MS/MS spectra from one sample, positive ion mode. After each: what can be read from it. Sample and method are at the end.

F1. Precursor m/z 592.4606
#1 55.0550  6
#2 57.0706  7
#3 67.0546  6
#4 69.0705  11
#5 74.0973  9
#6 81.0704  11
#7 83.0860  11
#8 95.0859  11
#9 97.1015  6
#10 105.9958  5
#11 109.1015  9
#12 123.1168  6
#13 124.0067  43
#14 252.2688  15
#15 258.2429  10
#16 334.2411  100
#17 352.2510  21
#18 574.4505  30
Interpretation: [M+H]+ of C32H65NO6S; a weak lead is CC(C)CCCCCCCCCCCC(O)C(CS(=O)(=O)O)NC(=O)C(O)CCCCCCCCCCC(C)C or something close to it. Likely class: Fatty Acyls. Retention 11.4 min.
Peak formulas, by exact mass: m/z 55.0550 C4H7+; m/z 57.0706 C4H9+; m/z 67.0546 C5H7+; m/z 69.0705 C5H9+; m/z 74.0973 C4H12N+; m/z 81.0704 C6H9+; m/z 83.0860 C6H11+; m/z 95.0859 C7H11+; m/z 97.1015 C7H13+; m/z 105.9958 C2H4NO2S+; m/z 109.1015 C8H13+; m/z 123.1168 C9H15+; m/z 124.0067 C2H6NO3S+; m/z 252.2688 C17H34N+; m/z 258.2429 C15H32NO2+; m/z 334.2411 C17H36NO3S+; m/z 574.4505 C32H64NO5S+
Ranked candidates for C32H65NO6S [M+H]+: CC(C)CCCCCCCCCCCC(O)C(CS(=O)(=O)O)NC(=O)C(O)CCCCCCCCCCC(C)C: 35%; CCCCCCCCCCCCCCC(O)C(CS(=O)(=O)O)NC(=O)C(O)CCCCCCCCCCCCC: 12%; not listed: 53%

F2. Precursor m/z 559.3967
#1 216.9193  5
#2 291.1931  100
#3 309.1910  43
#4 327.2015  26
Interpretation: A weak lead: FA 16:2;O, C16H28O3, [2M+Na]+. Another ion of the same compound would help confirm this. Retention 11.5 min.
Peak formulas, by exact mass: m/z 291.1931 C16H28NaO3+

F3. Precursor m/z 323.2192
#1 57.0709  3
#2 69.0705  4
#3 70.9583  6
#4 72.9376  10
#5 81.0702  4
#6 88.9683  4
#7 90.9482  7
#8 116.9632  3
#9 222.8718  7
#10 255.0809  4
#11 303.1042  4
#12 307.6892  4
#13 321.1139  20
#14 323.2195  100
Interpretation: Composition C17H32NaO4+; not identified further. Another ion of the same compound would help confirm this. Retention 11.5 min.

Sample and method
Species: Synechococcus elongatus PCC 6301
Instrument: Q Exactive HF
Material: culture supernatant (SPE)
Extract: solid-phase extraction of supernatant
Method: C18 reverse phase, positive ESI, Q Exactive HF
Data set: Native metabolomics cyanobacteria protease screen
